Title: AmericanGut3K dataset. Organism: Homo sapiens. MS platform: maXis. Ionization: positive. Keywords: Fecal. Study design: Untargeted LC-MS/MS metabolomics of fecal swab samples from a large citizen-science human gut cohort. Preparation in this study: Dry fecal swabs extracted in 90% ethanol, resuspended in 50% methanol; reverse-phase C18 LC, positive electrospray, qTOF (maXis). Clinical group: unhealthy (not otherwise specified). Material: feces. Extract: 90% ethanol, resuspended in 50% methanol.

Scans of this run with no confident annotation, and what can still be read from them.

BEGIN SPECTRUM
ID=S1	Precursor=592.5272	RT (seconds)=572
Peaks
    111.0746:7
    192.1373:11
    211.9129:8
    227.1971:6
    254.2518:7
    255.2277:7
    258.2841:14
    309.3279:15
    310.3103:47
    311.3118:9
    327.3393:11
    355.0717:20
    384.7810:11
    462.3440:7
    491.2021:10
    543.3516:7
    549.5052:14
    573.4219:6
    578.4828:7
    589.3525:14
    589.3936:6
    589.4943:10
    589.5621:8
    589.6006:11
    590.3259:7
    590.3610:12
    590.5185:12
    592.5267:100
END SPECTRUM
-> Ion formula C35H71NNaO4+; adduct and structure open. Another ion of the same compound would help confirm this.

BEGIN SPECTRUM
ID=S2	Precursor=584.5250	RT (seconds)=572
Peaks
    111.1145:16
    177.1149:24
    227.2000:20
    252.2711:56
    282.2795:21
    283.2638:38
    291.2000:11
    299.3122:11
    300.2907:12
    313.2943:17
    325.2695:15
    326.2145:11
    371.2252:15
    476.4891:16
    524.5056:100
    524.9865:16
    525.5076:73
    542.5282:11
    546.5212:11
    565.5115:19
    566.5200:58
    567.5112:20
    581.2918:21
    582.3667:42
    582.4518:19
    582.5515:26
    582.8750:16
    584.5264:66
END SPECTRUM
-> Tentatively the lipid Cer 35:1;O4 (C35H69NO5, [M+H]+).

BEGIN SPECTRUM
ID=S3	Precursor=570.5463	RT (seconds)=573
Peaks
    81.0704:1
    95.0847:1
    97.0984:1
    123.1146:1
    228.2045:1
    240.2756:1
    254.2841:3 <C17H36N+>
    255.2862:1
    266.2840:15 <C18H36N+>
    267.2870:4
    268.2636:5 <C17H34NO+>
    269.2702:2
    284.2945:21 <C18H38NO+>
    285.2979:5
    286.2761:2
    302.3065:5 <C18H40NO2+>
    308.3015:1
    312.2512:1
    326.3081:1
    327.3050:2
    516.5197:2
    534.5286:12
    535.5281:6
    551.4979:1
    552.5354:48 <C35H70NO3+ (loss of H2O)>
    553.5398:19
    554.5398:2
    570.5457:100 <precursor>
END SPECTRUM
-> Tentatively the lipid Cer 35:0;O3 (C35H71NO4, [M+H]+).

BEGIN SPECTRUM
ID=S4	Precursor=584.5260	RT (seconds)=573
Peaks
    113.1312:5
    117.0961:6
    205.1004:5
    247.2430:6 <C18H31+>
    252.2669:50 <C17H34N+>
    253.2739:8
    254.2757:5
    266.2558:9
    270.2766:9
    282.2812:15
    283.2640:8 <C18H35O2+>
    284.2682:7
    303.0999:7
    313.2742:11 <C19H37O3+>
    413.0778:5
    506.5005:16
    507.5017:5
    522.4900:5 <C33H64NO3+ (loss of C2H6O2)>
    524.5035:100 <C33H66NO3+ (loss of C2H4O2)>
    525.5052:38
    526.5104:15
    566.5135:31 <C35H68NO4+ (loss of H2O)>
    567.5205:12
    568.5225:12
    582.3825:13
    582.5466:9
    582.8655:11
    584.5254:53 <precursor>
END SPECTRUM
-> Tentative composition C35H70NO5+.

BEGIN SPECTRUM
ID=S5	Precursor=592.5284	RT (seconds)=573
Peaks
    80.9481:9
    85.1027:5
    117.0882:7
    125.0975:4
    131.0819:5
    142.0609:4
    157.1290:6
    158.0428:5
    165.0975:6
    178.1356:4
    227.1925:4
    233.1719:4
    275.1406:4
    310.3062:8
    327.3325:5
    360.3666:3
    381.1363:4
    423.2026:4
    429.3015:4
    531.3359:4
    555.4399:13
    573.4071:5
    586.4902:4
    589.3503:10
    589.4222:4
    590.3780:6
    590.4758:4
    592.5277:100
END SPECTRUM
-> Tentative composition C37H70NO4+. This scan alone may not settle the call.

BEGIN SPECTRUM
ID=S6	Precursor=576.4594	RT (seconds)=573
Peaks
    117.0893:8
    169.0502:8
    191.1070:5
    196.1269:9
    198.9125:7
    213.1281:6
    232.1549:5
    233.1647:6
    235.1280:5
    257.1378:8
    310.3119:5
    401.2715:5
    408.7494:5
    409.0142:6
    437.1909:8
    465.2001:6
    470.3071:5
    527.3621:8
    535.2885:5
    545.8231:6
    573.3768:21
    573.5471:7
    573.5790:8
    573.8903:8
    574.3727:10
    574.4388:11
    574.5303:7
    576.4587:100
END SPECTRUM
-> Tentative composition C33H63NNaO5+. Another ion of the same compound would help confirm this.

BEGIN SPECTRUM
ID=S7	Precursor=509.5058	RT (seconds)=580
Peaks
    88.0780:5
    141.1014:5 <C7H13N2O+>
    151.8840:7
    157.1105:4
    169.0970:6
    222.8490:7
    240.2708:4
    243.1367:5
    253.2641:11 <C16H33N2+>
    254.2474:74 <C16H32NO+>
    255.2556:8
    271.2788:9
    273.2820:4
    281.3011:6
    282.2787:45 <C18H36NO+>
    283.1853:4
    283.2833:15
    289.2044:7
    299.3063:14 <C18H39N2O+>
    310.3158:11
    327.3320:5
    390.2056:5
    476.1955:4
    491.4884:5
    507.2629:7
    507.3224:11
    507.4877:5
    509.5057:100 <precursor>
END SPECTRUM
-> Tentative composition C32H65N2O2+. This scan alone may not settle the call.
Ranked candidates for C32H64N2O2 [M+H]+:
N-[2-(tetradecanoylamino)ethyl]hexadecanamide, CCCCCCCCCCCCCCCC(=O)NCCNC(=O)CCCCCCCCCCCCC: 0.09
N-[4-(tetradecanoylamino)butyl]tetradecanamide, CCCCCCCCCCCCCC(=O)NCCCCNC(=O)CCCCCCCCCCCCC: 0.03
not listed: 0.88

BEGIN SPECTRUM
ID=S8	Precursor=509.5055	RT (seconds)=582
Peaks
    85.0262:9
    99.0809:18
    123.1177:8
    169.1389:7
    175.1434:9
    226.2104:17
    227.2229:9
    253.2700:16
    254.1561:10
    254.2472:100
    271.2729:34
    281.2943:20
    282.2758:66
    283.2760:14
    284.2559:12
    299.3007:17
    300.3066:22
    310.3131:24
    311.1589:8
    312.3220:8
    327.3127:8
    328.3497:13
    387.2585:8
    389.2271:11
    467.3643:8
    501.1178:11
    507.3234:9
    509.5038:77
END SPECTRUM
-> Tentative composition C32H65N2O2+. This scan alone may not settle the call.
